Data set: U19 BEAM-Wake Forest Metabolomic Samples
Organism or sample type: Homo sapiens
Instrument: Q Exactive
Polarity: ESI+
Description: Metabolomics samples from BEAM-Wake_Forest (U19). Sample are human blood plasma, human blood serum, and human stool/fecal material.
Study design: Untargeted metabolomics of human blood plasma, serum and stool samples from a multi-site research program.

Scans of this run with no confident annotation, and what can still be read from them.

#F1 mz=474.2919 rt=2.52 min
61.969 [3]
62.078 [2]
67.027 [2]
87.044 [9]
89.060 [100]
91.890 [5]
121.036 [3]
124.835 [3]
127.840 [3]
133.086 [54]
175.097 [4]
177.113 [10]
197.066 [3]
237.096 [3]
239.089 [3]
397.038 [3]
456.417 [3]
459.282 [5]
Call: Ion C20H44NO11+, likely [M+NH4]+ of C20H40O11; structure open. Confidence 0.87.
Assigned peaks: 87.044 C4H7O2+ | 89.060 C4H9O2+ | 133.086 C6H13O3+ | 177.113 C8H17O4+
Candidates for C20H40O11 [M+NH4]+, with the chance of each: O=C(O)CCCOCCOCCOCCOCCOCCOCCOCCOCCO (in silico), p=0.07 | COC(=O)CCOCCOCCOCCOCCOCCOCCOCCOCCO, p=0.06 | not listed, p=0.87

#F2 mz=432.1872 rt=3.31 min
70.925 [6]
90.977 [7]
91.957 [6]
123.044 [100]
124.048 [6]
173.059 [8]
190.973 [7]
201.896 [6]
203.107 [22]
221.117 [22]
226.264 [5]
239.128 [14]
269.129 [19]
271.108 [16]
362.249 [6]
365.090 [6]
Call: Tentative composition C19H30NO10+. Confidence 0.66.
Assigned peaks: 123.044 C7H7O2+ | 173.059 C11H9O2+ | 203.107 C13H15O2+ | 221.117 C13H17O3+ | 239.128 C13H19O4+

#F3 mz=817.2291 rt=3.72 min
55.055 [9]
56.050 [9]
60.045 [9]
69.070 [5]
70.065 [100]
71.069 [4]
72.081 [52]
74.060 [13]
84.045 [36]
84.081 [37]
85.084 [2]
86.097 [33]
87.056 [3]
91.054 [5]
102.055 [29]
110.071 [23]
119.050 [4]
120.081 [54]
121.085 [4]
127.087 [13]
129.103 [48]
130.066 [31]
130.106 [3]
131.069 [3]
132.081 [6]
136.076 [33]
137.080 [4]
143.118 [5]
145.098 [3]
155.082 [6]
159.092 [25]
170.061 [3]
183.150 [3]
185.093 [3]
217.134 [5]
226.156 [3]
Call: Low-mass fragments fit 159.092 C10H11N2+, 155.082 C7H11N2O2+, 136.076 C8H10NO+, 132.081 C9H10N+, 130.066 C9H8N+, 129.103 C6H13N2O+, 127.087 C6H11N2O+, 120.081 C8H10N+, 110.071 C5H8N3+, 102.055 C4H8NO2+, 86.097 C5H12N+, 84.081 C5H10N+, 84.045 C4H6NO+, 74.060 C3H8NO+, 72.081 C4H10N+, 70.065 C4H8N+, 60.045 C2H6NO+, 56.050 C3H6N+, 55.055 C4H7+.
